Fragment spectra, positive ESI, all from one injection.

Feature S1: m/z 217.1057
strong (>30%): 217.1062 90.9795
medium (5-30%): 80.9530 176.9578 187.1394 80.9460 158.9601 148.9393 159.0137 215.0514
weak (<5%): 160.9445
Reads as inorganic or metal-containing ion. This scan alone may not settle the call. Estimated probability 0.76. RT = 598 s

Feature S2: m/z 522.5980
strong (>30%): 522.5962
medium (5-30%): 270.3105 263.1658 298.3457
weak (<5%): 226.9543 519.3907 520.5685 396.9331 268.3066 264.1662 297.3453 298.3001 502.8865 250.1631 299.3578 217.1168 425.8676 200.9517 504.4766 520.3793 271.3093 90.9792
Ion formula probably C36H76N+. RT = 591 s

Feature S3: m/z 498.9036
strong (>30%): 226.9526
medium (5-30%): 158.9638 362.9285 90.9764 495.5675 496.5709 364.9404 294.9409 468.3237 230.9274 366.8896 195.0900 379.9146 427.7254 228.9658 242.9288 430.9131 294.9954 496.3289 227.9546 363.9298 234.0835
Reads as inorganic or metal-containing ion. This scan alone may not settle the call. Estimated probability 0.52. RT = 592 s

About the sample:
Organism or sample type: Homo sapiens
Instrument: maXis
Sample: time: 4 months after first collection (Time2); material: phone surface swab; extract: ethanol-water (1:1); method: maXis Impact, ESI positive
Study: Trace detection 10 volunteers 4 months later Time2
